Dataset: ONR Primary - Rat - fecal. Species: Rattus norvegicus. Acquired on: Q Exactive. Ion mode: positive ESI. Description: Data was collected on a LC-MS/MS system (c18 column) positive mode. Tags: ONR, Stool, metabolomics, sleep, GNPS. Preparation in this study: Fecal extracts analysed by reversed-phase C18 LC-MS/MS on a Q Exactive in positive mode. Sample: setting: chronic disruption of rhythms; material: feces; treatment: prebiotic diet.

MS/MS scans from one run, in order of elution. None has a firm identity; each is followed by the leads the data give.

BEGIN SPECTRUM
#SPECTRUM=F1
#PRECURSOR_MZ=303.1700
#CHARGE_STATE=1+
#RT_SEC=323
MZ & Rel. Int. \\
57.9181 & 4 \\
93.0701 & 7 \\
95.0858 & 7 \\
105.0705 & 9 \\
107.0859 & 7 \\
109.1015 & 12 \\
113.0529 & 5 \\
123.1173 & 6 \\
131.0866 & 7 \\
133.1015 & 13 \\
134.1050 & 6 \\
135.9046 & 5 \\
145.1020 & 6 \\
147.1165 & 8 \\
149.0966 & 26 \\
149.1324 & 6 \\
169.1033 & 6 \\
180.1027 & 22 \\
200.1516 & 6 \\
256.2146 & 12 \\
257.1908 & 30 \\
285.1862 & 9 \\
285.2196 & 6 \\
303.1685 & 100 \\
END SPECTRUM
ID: Fragments with one fitting formula: 149.1324 C11H17+, 149.0966 C10H13O+, 147.1165 C11H15+, 133.1015 C10H13+, 123.1173 C9H15+, 109.1015 C8H13+, 107.0859 C8H11+, 105.0705 C8H9+, 95.0858 C7H11+, 93.0701 C7H9+. No confident formula. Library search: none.

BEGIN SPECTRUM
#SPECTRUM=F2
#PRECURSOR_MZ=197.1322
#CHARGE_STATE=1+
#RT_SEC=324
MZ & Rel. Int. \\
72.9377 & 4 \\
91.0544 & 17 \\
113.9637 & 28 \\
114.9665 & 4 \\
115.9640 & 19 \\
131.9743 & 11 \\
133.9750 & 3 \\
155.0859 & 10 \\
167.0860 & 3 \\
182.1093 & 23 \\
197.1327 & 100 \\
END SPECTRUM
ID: Best ion formula, uncertain: C15H17+. A better scan would help confirm this.

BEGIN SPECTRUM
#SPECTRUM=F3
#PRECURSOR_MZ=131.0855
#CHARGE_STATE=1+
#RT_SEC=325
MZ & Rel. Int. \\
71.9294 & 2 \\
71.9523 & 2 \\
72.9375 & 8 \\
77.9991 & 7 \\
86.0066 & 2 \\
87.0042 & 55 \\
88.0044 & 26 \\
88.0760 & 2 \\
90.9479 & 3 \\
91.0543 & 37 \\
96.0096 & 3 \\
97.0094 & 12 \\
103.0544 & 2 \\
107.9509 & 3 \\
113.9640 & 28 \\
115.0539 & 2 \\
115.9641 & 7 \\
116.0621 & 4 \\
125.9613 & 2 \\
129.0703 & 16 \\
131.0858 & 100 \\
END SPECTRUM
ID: Best ion formula, uncertain: C10H11+.

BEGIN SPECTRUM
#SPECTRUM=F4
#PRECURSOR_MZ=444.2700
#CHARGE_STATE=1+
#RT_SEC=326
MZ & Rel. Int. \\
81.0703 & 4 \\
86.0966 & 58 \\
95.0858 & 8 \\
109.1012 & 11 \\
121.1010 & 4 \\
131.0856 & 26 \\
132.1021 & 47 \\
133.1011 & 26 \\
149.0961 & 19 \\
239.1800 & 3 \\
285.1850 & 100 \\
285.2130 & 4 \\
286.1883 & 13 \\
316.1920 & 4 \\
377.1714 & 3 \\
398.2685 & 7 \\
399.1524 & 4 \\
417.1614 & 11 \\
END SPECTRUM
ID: Formula candidates: C21H38N3O7+, score 0.79. The first would be C21H37N3O7 as [M+H]+. Assuming C21H38N3O7+: peaks explained: 285.1850 C19H25O2+, 149.0961 C10H13O+, 133.1011 C10H13+, 132.1021 C6H14NO2+, 131.0856 C10H11+, 121.1010 C9H13+, 109.1012 C8H13+, 95.0858 C7H11+, 86.0966 C5H12N+, 81.0703 C6H9+. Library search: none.

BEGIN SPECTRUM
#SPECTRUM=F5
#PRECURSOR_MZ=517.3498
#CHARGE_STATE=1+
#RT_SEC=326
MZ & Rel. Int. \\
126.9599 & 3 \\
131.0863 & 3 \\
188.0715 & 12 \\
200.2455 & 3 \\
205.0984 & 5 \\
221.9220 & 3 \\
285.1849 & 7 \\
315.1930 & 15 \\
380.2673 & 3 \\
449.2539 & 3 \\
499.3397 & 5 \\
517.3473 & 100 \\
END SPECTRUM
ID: Best ion formula, uncertain: C29H50NaO6+. A better scan would help confirm this. (p = 0.80).
Peaks:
  517.3473 precursor
  499.3397 C29H48NaO5+ (H2O lost)
  315.1930 C18H28NaO3+
  131.0863 C10H11+

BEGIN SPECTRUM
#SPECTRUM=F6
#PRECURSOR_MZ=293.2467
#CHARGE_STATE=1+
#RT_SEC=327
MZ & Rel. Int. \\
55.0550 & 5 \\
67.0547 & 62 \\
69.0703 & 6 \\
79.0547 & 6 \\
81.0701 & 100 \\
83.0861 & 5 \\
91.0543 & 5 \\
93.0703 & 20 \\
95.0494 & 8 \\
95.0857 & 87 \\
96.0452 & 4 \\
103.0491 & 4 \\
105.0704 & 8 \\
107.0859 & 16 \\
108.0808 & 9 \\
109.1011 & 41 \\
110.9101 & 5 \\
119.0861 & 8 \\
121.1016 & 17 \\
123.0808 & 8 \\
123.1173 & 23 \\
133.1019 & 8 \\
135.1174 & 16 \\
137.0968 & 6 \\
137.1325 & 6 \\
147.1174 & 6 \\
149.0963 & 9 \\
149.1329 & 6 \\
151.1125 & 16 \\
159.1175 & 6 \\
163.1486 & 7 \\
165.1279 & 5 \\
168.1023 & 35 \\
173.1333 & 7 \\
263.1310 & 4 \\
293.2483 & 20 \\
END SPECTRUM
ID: Tentatively the lipid FA 18:3 methyl ester (C19H32O2, [M+H]+). (p = 0.57).
Peaks:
  293.2483 precursor
  165.1279 C11H17O+
  163.1486 C12H19+
  159.1175 C12H15+
  151.1125 C10H15O+
  149.1329 C11H17+
  149.0963 C10H13O+
  147.1174 C11H15+
  137.1325 C10H17+
  137.0968 C9H13O+
  135.1174 C10H15+
  133.1019 C10H13+
  123.1173 C9H15+
  123.0808 C8H11O+
  121.1016 C9H13+
  119.0861 C9H11+
  109.1011 C8H13+
  107.0859 C8H11+
  105.0704 C8H9+
  95.0857 C7H11+
  95.0494 C6H7O+
  93.0703 C7H9+
  91.0543 C7H7+
  83.0861 C6H11+
  81.0701 C6H9+
  79.0547 C6H7+
  69.0703 C5H9+
  67.0547 C5H7+
  55.0550 C4H7+

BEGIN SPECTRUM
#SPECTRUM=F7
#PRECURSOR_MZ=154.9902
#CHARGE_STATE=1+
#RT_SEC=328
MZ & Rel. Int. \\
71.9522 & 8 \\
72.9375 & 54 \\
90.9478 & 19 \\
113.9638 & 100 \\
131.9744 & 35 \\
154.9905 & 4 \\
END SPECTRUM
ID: Reads as inorganic or metal-containing ion. (p = 0.80)

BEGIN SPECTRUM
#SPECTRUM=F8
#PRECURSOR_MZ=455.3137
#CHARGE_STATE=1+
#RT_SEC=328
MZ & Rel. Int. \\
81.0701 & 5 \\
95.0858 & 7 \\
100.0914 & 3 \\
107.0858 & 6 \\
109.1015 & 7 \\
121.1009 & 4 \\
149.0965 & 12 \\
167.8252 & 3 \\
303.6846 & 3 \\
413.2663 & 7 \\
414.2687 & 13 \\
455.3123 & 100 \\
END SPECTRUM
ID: Best ion formula, uncertain: C27H44NaO4+. A better scan would help confirm this. (p = 0.66).
Ranked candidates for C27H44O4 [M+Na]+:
  Calcitetrol, C=C1C(=CC=C2CCCC3(C)C2CCC3C(C)CCC(O)C(C)(C)O)CC(O)CC1O 20%
  something else 80%
Peaks:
  455.3123 precursor
  413.2663 C24H38NaO4+ (C3H6 lost)
  149.0965 C10H13O+
  121.1009 C9H13+
  109.1015 C8H13+
  107.0858 C8H11+
  95.0858 C7H11+
  81.0701 C6H9+

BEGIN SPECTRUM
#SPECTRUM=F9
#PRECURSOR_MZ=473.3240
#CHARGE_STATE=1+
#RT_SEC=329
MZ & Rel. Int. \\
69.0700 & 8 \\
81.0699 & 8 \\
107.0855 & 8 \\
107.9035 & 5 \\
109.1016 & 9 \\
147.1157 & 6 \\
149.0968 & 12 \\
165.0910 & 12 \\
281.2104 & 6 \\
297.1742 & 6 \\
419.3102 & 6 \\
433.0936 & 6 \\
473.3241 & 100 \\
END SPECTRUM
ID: Tentatively trihydroxycholestanoic acid, CC(CCCC(C)C1CCC2C3C(O)CC4CC(O)CCC4(C)C3CC(O)C12C)C(=O)O or a related isomer (C27H46O5, [M+Na]+). Another ion of the same compound would help confirm this. (p = 0.59).
Peaks:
  473.3241 precursor
  281.2104 C17H29O3+
  165.0910 C10H13O2+
  149.0968 C10H13O+
  109.1016 C8H13+
  107.0855 C8H11+
  81.0699 C6H9+
  69.0700 C5H9+

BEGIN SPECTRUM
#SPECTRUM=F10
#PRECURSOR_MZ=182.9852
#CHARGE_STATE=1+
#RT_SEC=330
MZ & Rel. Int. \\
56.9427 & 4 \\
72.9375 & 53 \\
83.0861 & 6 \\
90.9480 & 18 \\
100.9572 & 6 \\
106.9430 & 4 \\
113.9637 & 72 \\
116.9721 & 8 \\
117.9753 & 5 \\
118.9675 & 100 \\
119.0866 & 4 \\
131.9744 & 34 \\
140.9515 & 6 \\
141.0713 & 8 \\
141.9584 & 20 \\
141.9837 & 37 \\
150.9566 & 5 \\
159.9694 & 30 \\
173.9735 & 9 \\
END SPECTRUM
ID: Reads as inorganic or metal-containing ion. (p = 0.80)

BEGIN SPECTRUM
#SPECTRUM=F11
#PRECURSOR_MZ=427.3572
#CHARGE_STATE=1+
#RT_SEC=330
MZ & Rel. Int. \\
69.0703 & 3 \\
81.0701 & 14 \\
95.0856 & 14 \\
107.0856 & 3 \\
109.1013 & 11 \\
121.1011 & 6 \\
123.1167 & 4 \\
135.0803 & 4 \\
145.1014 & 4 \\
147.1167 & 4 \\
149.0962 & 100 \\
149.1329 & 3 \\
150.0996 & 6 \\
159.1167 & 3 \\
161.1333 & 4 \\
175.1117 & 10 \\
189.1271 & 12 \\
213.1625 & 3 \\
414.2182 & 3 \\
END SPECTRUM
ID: Likely formula C29H46O2 ([M+H]+, ion C29H47O2+). Likely class: Prenol lipids. (p = 0.82).
Ranked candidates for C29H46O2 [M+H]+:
  CC(C)=CCCC(C)=CCCC(C)CCCC1(C)CCc2c(C)c(O)c(C)c(C)c2O1 14%
  CC(=CCCC1(C)CCc2c(C)cc(C)c(C)c2O1)CCC=C(C)CCCC(C)CO (in silico) 9%
  something else 77%
Peaks:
  189.1271 C13H17O+
  175.1117 C12H15O+
  149.0962 C10H13O+
  135.0803 C9H11O+
  121.1011 C9H13+
  109.1013 C8H13+
  95.0856 C7H11+
  81.0701 C6H9+

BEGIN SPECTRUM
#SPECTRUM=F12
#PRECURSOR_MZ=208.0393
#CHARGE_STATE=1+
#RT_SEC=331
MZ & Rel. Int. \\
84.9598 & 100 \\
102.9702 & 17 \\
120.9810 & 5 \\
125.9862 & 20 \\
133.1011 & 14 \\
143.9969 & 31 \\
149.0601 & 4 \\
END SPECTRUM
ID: Reads as calcium adduct ion (CaC7H10N3O2+). (p = 0.80)

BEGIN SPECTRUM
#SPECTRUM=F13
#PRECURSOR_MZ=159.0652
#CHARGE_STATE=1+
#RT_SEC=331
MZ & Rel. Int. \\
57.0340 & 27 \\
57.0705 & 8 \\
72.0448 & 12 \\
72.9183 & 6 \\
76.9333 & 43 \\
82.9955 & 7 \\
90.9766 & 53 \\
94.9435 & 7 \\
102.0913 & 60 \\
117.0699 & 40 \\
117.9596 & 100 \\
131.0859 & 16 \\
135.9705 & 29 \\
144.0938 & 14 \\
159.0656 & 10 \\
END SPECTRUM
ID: Reads as inorganic or metal-containing ion. A better scan would help confirm this. (p = 0.78)

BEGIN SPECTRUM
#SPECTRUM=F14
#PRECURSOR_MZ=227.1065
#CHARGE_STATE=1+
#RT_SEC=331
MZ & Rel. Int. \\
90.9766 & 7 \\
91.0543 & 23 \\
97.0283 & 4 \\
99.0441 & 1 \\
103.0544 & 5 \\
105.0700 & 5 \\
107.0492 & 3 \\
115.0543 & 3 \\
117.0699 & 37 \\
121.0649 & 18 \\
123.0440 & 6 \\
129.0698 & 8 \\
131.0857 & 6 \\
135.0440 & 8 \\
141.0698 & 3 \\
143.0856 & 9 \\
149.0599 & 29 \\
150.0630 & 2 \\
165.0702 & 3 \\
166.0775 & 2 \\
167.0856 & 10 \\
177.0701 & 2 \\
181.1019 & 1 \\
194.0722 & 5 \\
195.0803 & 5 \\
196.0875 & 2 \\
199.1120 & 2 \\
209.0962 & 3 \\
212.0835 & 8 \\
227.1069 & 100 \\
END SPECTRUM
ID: Tentatively Pinosylvin methyl ether, COc1cc(O)cc(C=Cc2ccccc2)c1 (C15H14O2, [M+H]+). (p = 0.65).
Ranked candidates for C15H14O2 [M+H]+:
  Pinosylvin methyl ether, COc1cc(O)cc(C=Cc2ccccc2)c1 65%
  C=C1C(OC)=CC(=O)C1C=Cc1ccccc1 4%
  5-methoxy-2-[(E)-2-phenylethenyl]phenol, COc1ccc(C=Cc2ccccc2)c(O)c1 3%
  something else 28%
Peaks:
  227.1069 precursor
  212.0835 C14H12O2+•
  209.0962 C15H13O+ (H2O lost)
  199.1120 C14H15O+ (CO lost)
  195.0803 C14H11O+ (CH4O lost)
  194.0722 C14H10O+•
  177.0701 C14H9+ (CH6O2 lost)
  167.0856 C13H11+ (C2H4O2 lost)
  165.0702 C13H9+ (C2H6O2 lost)
  149.0599 C9H9O2+ (C6H6 lost)
  143.0856 C11H11+ (C4H4O2 lost)
  141.0698 C11H9+ (C4H6O2 lost)
  135.0440 C8H7O2+ (C7H8 lost)
  131.0857 C10H11+ (C5H4O2 lost)
  129.0698 C10H9+ (C5H6O2 lost)
  123.0440 C7H7O2+
  121.0649 C8H9O+
  117.0699 C9H9+
  115.0543 C9H7+
  107.0492 C7H7O+
  105.0700 C8H9+
  103.0544 C8H7+
  97.0283 C5H5O2+
  91.0543 C7H7+

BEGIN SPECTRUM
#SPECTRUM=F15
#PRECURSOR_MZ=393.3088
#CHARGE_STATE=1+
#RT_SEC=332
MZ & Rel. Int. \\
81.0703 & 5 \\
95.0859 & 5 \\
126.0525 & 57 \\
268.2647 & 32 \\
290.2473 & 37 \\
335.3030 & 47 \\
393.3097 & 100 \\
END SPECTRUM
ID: Likely Myristamidopropyl betaine, CCCCCCCCCCCCCC(=O)NCCC[N+](C)(C)CC(=O)[O-] or a close isomer (C21H42N2O3, [M+Na]+). Likely class: Carboxylic acids and derivatives. (p = 0.74).
Ranked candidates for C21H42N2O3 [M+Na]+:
  Myristamidopropyl betaine, CCCCCCCCCCCCCC(=O)NCCC[N+](C)(C)CC(=O)[O-] 74%
  something else 26%
Peaks:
  393.3097 precursor
  335.3030 C19H40N2NaO+ (C2H2O2 lost)
  290.2473 C19H32NO+
  268.2647 C17H34NO+
  126.0525 C4H9NNaO2+
  95.0859 C7H11+
  81.0703 C6H9+

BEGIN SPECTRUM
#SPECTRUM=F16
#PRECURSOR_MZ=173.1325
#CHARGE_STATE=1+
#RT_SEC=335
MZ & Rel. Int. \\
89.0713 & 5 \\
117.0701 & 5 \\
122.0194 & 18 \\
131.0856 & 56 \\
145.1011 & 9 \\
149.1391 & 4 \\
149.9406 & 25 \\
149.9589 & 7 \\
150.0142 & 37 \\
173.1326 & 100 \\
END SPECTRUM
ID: Composition C13H17+; not identified further.
